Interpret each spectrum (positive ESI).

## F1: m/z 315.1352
163.0732 = 38; 177.0889 = 70 <C6H13N2O4+>; 210.0922 = 36; 227.1187 = 619 <C14H15N2O+>; 240.0901 = 160 <C14H12N2O2+•>; 241.1343 = 58 <C15H17N2O+>; 253.1349 = 32; 255.1137 = 999 <C15H15N2O2+>; 269.1293 = 245 <C16H17N2O2+>; 287.1401 = 134 <C16H19N2O3+>; 297.1244 = 772 <C17H17N2O3+>; 315.1349 = 111 <C17H19N2O4+ (precursor)>
Interpretation: Tentatively C=CC1=C(C)C(=O)NC1=Cc1[nH]c(C=O)c(CCC(=O)O)c1C or a related isomer (C17H18N2O4, [M+H]+). Likely class: Tetrapyrroles and derivatives. Estimated probability 0.51. RT 312 s.
Candidates for C17H18N2O4 [M+H]+, with the chance of each: C=CC1=C(C)C(=O)NC1=Cc1[nH]c(C=O)c(CCC(=O)O)c1C: 0.41; C=CC1=C(C)C(=Cc2[nH]c(C=O)c(CCC(=O)O)c2C)NC1=O: 0.23; other: 0.36

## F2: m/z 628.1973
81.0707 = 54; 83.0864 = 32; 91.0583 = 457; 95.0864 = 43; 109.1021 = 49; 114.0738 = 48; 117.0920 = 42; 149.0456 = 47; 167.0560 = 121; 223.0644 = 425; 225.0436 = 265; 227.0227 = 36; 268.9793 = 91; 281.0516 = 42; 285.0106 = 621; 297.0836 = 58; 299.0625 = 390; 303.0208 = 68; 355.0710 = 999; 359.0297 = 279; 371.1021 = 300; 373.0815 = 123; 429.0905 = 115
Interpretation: Likely siloxane background ion. Estimated probability 0.95. RT 490 s.

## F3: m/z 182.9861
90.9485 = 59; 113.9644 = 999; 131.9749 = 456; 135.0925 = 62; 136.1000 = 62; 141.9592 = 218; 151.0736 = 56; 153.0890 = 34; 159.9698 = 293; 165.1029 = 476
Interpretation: Reads as iron adduct ion (FeC5H7N2O2+). Estimated probability 0.91. RT 97 s.

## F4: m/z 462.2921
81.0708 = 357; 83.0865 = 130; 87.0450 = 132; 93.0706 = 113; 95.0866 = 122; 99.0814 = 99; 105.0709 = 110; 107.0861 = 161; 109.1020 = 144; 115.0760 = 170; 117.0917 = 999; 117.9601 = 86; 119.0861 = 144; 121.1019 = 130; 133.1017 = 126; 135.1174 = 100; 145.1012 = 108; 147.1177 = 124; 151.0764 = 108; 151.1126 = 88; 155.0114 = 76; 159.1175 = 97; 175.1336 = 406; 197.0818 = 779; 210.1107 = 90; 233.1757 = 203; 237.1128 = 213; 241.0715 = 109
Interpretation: Small ions: 159.1175 C12H15+, 151.1126 C10H15O+, 151.0764 C9H11O2+, 147.1177 C11H15+, 135.1174 C10H15+, 133.1017 C10H13+, 121.1019 C9H13+, 119.0861 C9H11+, 117.0917 C6H13O2+, 115.0760 C6H11O2+, 109.1020 C8H13+, 107.0861 C8H11+, 105.0709 C8H9+, 99.0814 C6H11O+, 95.0866 C7H11+, 93.0706 C7H9+, 87.0450 C4H7O2+, 83.0865 C6H11+, 81.0708 C6H9+. RT 443 s.

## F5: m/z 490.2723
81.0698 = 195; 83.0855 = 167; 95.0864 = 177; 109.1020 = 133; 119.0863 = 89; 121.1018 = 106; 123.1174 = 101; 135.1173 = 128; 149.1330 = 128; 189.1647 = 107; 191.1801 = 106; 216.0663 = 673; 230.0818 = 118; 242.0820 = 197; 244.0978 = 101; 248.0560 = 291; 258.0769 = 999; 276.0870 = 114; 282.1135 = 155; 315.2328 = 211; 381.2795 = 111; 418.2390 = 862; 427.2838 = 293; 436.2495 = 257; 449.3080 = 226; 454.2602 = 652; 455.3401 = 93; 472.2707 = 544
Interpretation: Small ions: 149.1330 C11H17+, 135.1173 C10H15+, 123.1174 C9H15+, 121.1018 C9H13+, 119.0863 C9H11+, 109.1020 C8H13+, 95.0864 C7H11+, 83.0855 C6H11+, 81.0698 C6H9+. RT 474 s.

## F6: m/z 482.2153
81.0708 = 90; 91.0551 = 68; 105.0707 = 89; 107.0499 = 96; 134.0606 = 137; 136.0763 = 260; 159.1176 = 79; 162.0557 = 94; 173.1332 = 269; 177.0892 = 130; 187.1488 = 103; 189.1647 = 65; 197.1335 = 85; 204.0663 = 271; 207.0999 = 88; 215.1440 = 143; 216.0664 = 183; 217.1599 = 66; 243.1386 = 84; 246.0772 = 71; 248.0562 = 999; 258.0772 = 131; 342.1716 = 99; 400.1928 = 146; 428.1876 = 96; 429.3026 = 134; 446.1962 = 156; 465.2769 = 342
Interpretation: Mass differences fit 2 H2O to 446.1962. Small ions: 173.1332 C13H17+, 159.1176 C12H15+, 136.0763 C8H10NO+, 107.0499 C7H7O+, 105.0707 C8H9+, 91.0551 C7H7+, 81.0708 C6H9+. Commonly read as 136.0763 (tyrosine immonium), though other structures fit. RT 403 s.

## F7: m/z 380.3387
85.1021 = 163 <C6H13+>; 89.0606 = 999; 107.0711 = 66 <C4H11O3+>; 133.0866 = 404; 151.0971 = 70 <C6H15O4+>; 174.9908 = 49; 177.1129 = 105; 185.0115 = 53; 189.0063 = 97; 195.1235 = 363 <C8H19O5+>; 199.0274 = 37; 203.0221 = 63; 257.2486 = 37; 337.1683 = 33; 339.1839 = 60; 363.3118 = 420 <C20H43O5+>
Interpretation: Likely 3,6,9,12-Tetraoxatetracosan-1-ol, CCCCCCCCCCCCOCCOCCOCCOCCO or a close isomer (C20H42O5, [M+NH4]+). Likely class: Organooxygen compounds. Estimated probability 0.73. RT 486 s.
Candidates for C20H42O5 [M+NH4]+, with the chance of each: 3,6,9,12-Tetraoxatetracosan-1-ol, CCCCCCCCCCCCOCCOCCOCCOCCO: 0.73; 2-[2-[2-[2-(3-methylundecoxy)ethoxy]ethoxy]ethoxy]ethanol, CCCCCCCCC(C)CCOCCOCCOCCOCCO: 0.06; other: 0.21

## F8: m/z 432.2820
87.0450 = 49 <C4H7O2+>; 89.0606 = 999 <C4H9O2+ (piece *CCOCCO)>; 133.0865 = 710 <C6H13O3+ (piece *CCOCCOCCO)>; 177.1128 = 219 <C8H17O4+ (piece *CCOCCOCCOCCO)>; 221.1392 = 44 <C10H21O5+ (piece *CCOCCOCCOCCOCCO)>; 415.2552 = 223 <C18H39O10+>
Interpretation: [M+NH4]+ of C18H38O10, probably Nonaethylene glycol, OCCOCCOCCOCCOCCOCCOCCOCCOCCO. Likely class: Organooxygen compounds. Estimated probability 0.88. RT 173 s.
Candidates for C18H38O10 [M+NH4]+, with the chance of each: Nonaethylene glycol, OCCOCCOCCOCCOCCOCCOCCOCCOCCO: 0.88; other: 0.12

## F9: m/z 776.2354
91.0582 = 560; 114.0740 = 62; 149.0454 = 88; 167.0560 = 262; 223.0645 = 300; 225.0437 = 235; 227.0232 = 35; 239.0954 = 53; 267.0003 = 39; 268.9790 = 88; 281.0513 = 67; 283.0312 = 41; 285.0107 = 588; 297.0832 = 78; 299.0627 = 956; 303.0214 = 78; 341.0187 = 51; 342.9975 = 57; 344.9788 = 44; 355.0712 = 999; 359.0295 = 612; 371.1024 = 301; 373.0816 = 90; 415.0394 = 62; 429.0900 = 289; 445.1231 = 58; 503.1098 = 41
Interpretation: Likely siloxane background ion. Estimated probability 0.95. RT 534 s.

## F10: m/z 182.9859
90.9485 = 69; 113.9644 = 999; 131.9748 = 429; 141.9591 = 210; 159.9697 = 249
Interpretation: Likely inorganic or metal-containing ion. Estimated probability 0.80. RT 33 s.

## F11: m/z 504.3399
87.0449 = 86 <C4H7O2+>; 89.0606 = 999 <C4H9O2+>; 117.0918 = 952 <C6H13O2+>; 131.0712 = 31; 133.0865 = 586 <C6H13O3+>; 161.1179 = 272 <C8H17O3+>; 177.1129 = 195 <C8H17O4+>; 487.3129 = 174 <C22H47O11+>; 504.3424 = 49 <C22H50NO11+ (precursor)>
Interpretation: Tentatively CCOCCOCCOCCOCCOCCOCCOCCOCCOCCOCCO (C22H46O11, [M+NH4]+). Likely class: Organooxygen compounds. Estimated probability 0.60. RT 223 s.
Candidates for C22H46O11 [M+NH4]+, with the chance of each: CCOCCOCCOCCOCCOCCOCCOCCOCCOCCOCCO: 0.60; other: 0.40

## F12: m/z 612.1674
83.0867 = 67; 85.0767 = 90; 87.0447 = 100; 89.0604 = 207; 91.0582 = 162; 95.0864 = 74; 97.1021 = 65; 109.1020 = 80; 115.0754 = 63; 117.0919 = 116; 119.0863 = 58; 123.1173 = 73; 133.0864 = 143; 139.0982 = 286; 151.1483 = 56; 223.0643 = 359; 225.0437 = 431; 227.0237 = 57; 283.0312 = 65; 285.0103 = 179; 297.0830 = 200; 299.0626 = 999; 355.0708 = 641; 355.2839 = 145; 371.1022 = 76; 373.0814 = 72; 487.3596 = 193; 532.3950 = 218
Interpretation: Likely siloxane background ion. A better scan would help confirm this. Estimated probability 0.92. RT 525 s.

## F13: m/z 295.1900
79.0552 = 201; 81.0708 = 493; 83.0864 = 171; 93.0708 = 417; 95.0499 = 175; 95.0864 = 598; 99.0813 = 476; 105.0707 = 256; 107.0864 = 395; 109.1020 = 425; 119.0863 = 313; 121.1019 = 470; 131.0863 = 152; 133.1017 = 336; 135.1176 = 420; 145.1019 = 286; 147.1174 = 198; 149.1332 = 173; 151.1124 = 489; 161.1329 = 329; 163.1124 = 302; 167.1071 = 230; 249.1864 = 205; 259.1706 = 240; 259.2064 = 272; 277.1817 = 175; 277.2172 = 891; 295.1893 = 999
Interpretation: Small ions: 161.1329 C12H17+, 151.1124 C10H15O+, 149.1332 C11H17+, 147.1174 C11H15+, 145.1019 C11H13+, 135.1176 C10H15+, 133.1017 C10H13+, 131.0863 C10H11+, 121.1019 C9H13+, 119.0863 C9H11+, 109.1020 C8H13+, 107.0864 C8H11+, 105.0707 C8H9+, 99.0813 C6H11O+, 95.0864 C7H11+, 95.0499 C6H7O+, 93.0708 C7H9+, 83.0864 C6H11+, 81.0708 C6H9+, 79.0552 C6H7+. RT 393 s.

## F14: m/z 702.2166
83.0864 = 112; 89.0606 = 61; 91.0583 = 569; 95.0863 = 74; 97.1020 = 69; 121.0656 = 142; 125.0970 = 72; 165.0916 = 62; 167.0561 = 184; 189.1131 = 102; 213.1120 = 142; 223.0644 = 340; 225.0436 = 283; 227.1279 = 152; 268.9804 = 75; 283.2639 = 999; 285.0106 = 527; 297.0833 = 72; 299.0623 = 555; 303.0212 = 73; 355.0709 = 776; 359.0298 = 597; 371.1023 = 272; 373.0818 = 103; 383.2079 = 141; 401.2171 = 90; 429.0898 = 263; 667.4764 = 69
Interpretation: Likely siloxane background ion. Estimated probability 0.95. RT 509 s.

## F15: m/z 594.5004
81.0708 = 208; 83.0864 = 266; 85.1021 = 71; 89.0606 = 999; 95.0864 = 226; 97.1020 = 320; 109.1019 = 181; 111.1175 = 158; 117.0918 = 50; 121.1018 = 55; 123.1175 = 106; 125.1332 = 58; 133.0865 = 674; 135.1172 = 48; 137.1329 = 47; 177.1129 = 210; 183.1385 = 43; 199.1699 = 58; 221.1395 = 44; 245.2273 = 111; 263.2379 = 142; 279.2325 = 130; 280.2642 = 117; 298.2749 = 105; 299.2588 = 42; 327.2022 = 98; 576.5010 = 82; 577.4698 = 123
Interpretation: Small ions: 133.0865 C6H13O3+, 125.1332 C9H17+, 123.1175 C9H15+, 121.1018 C9H13+, 117.0918 C6H13O2+, 111.1175 C8H15+, 109.1019 C8H13+, 97.1020 C7H13+, 95.0864 C7H11+, 89.0606 C4H9O2+, 85.1021 C6H13+, 83.0864 C6H11+, 81.0708 C6H9+. Commonly read as 133.0865 (polyethylene glycol unit), 89.0606 (polyethylene glycol unit), though other structures fit. RT 503 s.

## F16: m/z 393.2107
163.0733 = 999 <C6H7N6+>; 177.0891 = 732 <C7H9N6+>; 207.0998 = 829 <C8H11N6O+>; 225.1101 = 101 <C7H17N2O6+>; 239.1261 = 263 <C8H19N2O6+>; 253.1415 = 81 <C9H21N2O6+>; 255.1211 = 158 <C8H19N2O7+>; 269.1366 = 233 <C9H21N2O7+>; 283.1523 = 100; 301.1630 = 54 <C11H21N6O4+>; 361.1061 = 114
Interpretation: Tentatively COCOCN(CO)c1nc(N(CO)COC)nc(N(COC)COC)n1 or a related isomer (C14H28N6O7, [M+H]+). Estimated probability 0.51. RT 263 s.
Candidates for C14H28N6O7 [M+H]+, with the chance of each: COCOCN(CO)c1nc(N(CO)COC)nc(N(COC)COC)n1: 0.18; other: 0.82

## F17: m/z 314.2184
89.0606 = 651 <C4H9O2+>; 103.0762 = 999 <C5H11O2+ (piece *CCOCCOC)>; 133.0865 = 442 <C6H13O3+>; 147.1021 = 309 <C7H15O3+ (piece *CCOCCOCCOC)>; 177.1128 = 140; 209.1392 = 31; 253.1655 = 33; 297.1918 = 557 <C13H29O7+>
Interpretation: [M+NH4]+ of C13H28O7, probably hexaethylene glycol monomethyl ether, COCCOCCOCCOCCOCCOCCO. Likely class: Organooxygen compounds. Estimated probability 0.80. RT 166 s.
Candidates for C13H28O7 [M+NH4]+, with the chance of each: hexaethylene glycol monomethyl ether, COCCOCCOCCOCCOCCOCCO: 0.80; other: 0.20

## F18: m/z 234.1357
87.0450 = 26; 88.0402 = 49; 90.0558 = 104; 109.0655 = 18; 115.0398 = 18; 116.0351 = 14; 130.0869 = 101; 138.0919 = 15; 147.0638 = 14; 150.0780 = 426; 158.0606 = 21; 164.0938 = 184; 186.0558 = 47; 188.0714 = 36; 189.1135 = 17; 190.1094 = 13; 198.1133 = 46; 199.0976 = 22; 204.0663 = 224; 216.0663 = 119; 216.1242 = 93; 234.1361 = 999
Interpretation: Best ion formula, uncertain: C11H16N5O+. A better scan would help confirm this. RT 129 s.

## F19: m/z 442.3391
99.0812 = 44 <C6H11O+>; 101.0968 = 36; 115.0761 = 78 <C6H11O2+>; 117.0917 = 999 <C6H13O2+>; 175.1336 = 375 <C9H19O3+>; 233.1756 = 147 <C12H25O4+>; 251.1863 = 52 <C12H27O5+>; 425.3123 = 131 <C21H45O8+>
Interpretation: [M+NH4]+ of C21H44O8, probably PPG (7), CC(O)COC(C)COC(C)COC(C)COC(C)COC(C)COC(C)CO. Likely class: Organooxygen compounds. Estimated probability 0.76. RT 299 s.
Candidates for C21H44O8 [M+NH4]+, with the chance of each: PPG (7), CC(O)COC(C)COC(C)COC(C)COC(C)COC(C)COC(C)CO: 0.76; CC(O)COCC(C)OCC(C)OCC(C)OCC(C)OCC(C)OCC(C)O: 0.04; other: 0.20

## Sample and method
Organisms in the study include: Epicoccum, Bacillus
MS platform: Q Exactive
Preparation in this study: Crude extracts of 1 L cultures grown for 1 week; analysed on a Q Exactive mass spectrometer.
Run details: time: 1 week; material: crude extract of culture; setting: light
Study: Florida Citrus Strains crude extracts - 02212020
Repository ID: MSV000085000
